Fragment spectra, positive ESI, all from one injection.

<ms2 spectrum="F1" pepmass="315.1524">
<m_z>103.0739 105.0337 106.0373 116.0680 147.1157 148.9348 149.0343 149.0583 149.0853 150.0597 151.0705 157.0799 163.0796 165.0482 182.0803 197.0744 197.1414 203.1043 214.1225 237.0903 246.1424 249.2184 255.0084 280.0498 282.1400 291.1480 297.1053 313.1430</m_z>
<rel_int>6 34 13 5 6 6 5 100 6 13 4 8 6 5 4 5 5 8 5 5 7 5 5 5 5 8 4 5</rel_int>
<ion>"C5H11O2+" "C7H5O+" "" "" "C11H15+" "" "" "" "" "" "C7H12NaO2+" "" "" "" "" "" "" "" "" "" "" "" "" "" "" "" "" ""</ion>
</ms2>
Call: Tentative composition C17H24NaO4+. Observed at 0.8 min.
Chance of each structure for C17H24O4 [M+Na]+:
2-octanoyloxyethyl benzoate, CCCCCCCC(=O)OCCOC(=O)c1ccccc1 19%
2-(2-ethylhexanoyloxy)ethyl benzoate, CCCCC(CC)C(=O)OCCOC(=O)c1ccccc1 5%
not listed 76%

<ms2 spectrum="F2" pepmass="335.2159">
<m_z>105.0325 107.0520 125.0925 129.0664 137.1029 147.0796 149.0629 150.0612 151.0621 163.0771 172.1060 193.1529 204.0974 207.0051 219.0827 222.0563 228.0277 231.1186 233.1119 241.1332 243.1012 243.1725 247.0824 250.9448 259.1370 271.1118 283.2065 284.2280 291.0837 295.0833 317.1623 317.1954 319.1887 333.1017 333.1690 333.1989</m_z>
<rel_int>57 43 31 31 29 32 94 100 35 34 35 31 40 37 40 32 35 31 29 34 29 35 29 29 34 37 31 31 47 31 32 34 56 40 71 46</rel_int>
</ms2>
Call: Tentative composition C18H32NaO4+. This ion alone may not settle the call. Observed at 3.8 min.

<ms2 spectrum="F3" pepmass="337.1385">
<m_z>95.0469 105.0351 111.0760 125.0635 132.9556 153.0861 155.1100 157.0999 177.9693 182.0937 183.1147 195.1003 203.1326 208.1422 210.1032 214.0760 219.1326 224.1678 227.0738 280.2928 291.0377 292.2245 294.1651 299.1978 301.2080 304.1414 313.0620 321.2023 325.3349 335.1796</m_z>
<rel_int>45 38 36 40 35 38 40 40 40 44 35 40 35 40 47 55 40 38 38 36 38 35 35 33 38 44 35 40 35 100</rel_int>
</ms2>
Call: Tentative composition C19H22NaO4+. This ion alone may not settle the call. Observed at 4.2 min.

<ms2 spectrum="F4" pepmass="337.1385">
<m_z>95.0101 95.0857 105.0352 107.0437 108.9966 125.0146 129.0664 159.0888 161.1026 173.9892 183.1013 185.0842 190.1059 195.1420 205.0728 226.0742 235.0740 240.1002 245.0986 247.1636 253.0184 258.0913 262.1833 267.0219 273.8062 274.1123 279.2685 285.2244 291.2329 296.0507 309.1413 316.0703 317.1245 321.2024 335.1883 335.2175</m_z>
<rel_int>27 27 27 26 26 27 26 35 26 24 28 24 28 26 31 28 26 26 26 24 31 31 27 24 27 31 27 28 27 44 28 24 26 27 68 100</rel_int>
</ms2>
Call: Tentative composition C19H22NaO4+. This ion alone may not settle the call. Observed at 4.3 min.

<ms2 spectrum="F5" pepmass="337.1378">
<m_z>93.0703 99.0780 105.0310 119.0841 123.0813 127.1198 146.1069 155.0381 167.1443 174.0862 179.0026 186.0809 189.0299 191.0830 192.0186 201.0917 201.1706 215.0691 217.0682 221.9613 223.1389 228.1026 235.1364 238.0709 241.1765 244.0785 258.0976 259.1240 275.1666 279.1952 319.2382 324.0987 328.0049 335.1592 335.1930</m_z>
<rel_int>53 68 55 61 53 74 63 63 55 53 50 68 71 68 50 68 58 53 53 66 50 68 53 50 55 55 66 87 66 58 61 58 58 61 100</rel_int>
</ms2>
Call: Tentative composition C19H22NaO4+. This ion alone may not settle the call. Observed at 4.4 min.

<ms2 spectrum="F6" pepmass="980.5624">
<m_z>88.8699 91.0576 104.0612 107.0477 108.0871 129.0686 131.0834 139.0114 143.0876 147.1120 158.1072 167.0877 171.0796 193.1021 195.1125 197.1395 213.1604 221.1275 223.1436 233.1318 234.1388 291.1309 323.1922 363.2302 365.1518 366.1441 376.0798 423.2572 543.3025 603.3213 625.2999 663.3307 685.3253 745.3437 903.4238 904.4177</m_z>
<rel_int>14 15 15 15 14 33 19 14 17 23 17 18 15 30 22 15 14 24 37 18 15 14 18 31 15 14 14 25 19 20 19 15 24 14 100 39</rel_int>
<ion>"" "" "" "C7H7O+" "" "C10H9+" "C10H11+" "" "" "" "" "" "C12H11O+" "C15H13+" "" "" "C16H21+" "" "" "C18H17+" "" "" "" "C25H31O2+" "C26H21O2+" "" "C21H14NO6+" "C20H39O9+" "C24H47O13+" "C26H51O15+" "C28H49O15+" "C35H51O12+" "C30H53O17+" "" "" ""</ion>
</ms2>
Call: Likely formula C51H81NO17 ([M+H]+, ion C51H82NO17+). A better scan would help confirm this. Observed at 5.9 min.
Chance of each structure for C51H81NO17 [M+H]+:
CCCCOC(=O)C1C(O)CC2(O)CC(O)CC(O)C(O)CCC(O)CC(O)CC(=O)OC(C)C(C)C(O)C(C)C=CC=CC=CC=CC=CC=CC=CC(OC3OC(C)C(O)C(N)C3O)CC1O2 24%
CCCCOC(=O)C1C(O)CC2OC1CC(OC1OC(C)C(O)C(N)C1O)C=CC=CC=CC=CC=CC=CC=CC(C)C(O)C(C)C(C)OC(=O)CC(O)CC(O)CCC(O)C(O)CC(O)C2O 6%
not listed 70%

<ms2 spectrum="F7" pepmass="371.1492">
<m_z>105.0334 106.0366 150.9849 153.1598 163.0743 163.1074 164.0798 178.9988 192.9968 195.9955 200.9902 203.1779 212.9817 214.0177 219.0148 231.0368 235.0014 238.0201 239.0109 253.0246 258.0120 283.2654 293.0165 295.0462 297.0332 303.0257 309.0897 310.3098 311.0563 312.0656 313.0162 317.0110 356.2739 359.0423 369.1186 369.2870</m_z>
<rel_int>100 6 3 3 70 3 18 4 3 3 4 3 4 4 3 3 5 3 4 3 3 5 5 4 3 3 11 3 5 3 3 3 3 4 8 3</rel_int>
<ion>"C7H5O+" "" "" "" "C10H11O2+" "" "" "" "" "" "" "" "" "" "" "" "" "" "" "" "" "" "" "" "" "" "" "" "" "" "" "" "" "" "" ""</ion>
</ms2>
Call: Tentative composition C21H23O6+. A better scan would help confirm this. Observed at 6.1 min.

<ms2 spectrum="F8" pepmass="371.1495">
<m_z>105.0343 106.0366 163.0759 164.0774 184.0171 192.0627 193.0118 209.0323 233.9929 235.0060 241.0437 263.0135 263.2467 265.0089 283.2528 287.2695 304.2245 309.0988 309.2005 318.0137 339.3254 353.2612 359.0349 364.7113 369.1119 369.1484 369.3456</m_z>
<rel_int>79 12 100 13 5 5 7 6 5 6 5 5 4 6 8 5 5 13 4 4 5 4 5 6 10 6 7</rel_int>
<ion>"C7H5O+" "" "C10H11O2+" "" "" "" "C9H5O5+" "" "" "" "" "" "" "" "" "" "" "" "" "" "" "" "" "" "" "" ""</ion>
</ms2>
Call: Tentative composition C21H23O6+. A better scan would help confirm this. Observed at 6.1 min.

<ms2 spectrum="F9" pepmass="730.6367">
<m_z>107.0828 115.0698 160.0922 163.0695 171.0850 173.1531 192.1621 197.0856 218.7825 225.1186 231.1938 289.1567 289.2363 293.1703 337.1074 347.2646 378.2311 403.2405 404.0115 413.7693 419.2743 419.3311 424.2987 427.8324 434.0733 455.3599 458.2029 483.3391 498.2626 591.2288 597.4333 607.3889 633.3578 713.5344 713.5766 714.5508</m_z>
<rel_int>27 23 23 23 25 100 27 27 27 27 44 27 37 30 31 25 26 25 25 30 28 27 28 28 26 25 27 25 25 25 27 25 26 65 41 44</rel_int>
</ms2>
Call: Tentative composition C46H84NO5+. Observed at 7.2 min.

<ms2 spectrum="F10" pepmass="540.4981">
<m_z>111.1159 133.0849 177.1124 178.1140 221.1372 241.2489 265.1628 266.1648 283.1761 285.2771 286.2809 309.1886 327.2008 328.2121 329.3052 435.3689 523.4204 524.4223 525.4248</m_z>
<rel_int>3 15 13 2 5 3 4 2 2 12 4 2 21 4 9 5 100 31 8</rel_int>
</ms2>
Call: Tentative composition C33H66NO4+. Much of the strong signal is not assigned to this ion. Observed at 7.3 min.

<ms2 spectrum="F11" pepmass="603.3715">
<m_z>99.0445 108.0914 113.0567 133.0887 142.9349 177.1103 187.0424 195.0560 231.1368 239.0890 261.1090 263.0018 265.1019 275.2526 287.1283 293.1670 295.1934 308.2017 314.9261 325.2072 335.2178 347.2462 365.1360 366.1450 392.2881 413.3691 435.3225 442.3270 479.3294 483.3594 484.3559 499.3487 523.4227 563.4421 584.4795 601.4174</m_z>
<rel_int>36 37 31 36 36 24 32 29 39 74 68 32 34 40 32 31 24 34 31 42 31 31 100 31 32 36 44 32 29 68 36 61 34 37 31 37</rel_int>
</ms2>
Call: Tentative composition C28H59O11S+. This ion alone may not settle the call. Observed at 7.5 min.

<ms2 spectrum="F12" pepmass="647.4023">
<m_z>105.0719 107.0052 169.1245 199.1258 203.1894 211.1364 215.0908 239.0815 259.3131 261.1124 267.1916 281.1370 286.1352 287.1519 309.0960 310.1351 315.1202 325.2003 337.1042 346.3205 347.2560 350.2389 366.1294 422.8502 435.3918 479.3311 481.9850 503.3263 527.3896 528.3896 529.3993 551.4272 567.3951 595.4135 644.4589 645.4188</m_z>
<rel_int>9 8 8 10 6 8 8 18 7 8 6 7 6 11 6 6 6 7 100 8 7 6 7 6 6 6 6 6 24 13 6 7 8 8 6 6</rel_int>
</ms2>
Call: Tentative composition C30H63O12S+. This ion alone may not settle the call. Observed at 7.5 min.

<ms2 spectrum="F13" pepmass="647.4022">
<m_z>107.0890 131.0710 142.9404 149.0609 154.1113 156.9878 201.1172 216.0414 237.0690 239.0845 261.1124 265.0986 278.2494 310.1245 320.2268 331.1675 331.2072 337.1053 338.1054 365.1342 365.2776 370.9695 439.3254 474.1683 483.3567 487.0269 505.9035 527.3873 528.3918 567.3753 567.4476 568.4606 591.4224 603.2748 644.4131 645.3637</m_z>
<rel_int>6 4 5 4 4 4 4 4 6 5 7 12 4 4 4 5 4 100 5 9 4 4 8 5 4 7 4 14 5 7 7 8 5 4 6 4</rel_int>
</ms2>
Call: Tentative composition C30H63O12S+. This ion alone may not settle the call. Observed at 7.6 min.

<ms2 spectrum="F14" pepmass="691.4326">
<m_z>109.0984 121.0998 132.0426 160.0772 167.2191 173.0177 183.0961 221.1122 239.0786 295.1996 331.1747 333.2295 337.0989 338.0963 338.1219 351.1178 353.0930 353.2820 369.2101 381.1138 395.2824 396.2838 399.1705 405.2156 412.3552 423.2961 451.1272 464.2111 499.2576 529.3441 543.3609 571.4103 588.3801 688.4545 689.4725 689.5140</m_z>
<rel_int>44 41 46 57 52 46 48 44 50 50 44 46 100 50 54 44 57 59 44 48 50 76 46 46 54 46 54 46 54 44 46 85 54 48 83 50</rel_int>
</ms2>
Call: Tentative composition C32H67O13S+. This ion alone may not settle the call. Observed at 7.6 min.

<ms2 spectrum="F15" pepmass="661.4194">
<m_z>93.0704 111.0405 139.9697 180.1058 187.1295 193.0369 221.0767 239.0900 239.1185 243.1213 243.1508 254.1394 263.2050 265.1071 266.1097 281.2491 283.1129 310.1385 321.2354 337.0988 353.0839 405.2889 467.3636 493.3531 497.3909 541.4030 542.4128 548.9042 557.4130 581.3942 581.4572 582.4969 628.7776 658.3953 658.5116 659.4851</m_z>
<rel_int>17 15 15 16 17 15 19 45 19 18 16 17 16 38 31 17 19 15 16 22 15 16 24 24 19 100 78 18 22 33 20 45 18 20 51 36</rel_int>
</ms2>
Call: Tentative composition C31H65O12S+. This ion alone may not settle the call. Observed at 8.2 min.

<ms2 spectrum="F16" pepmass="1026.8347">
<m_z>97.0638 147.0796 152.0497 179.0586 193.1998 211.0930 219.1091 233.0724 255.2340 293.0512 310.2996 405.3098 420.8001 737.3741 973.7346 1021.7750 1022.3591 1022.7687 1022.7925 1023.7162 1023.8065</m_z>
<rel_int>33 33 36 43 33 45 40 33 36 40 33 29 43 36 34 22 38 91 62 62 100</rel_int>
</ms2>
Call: Tentative composition C56H116NO14+. This ion alone may not settle the call. Observed at 8.3 min.

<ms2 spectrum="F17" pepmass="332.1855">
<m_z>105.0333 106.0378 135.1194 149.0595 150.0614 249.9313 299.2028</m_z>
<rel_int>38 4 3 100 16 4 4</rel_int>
<ion>"C7H5O+" "" "" "C9H9O2+" "" "" ""</ion>
</ms2>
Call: Tentative composition C19H26NO4+. A better scan would help confirm this. Observed at 9.7 min.

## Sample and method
Organism: Homo sapiens
Acquired on: maXis
Study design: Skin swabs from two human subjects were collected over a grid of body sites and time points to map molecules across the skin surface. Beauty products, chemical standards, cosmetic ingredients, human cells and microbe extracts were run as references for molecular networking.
Run details: material: skin swab
Data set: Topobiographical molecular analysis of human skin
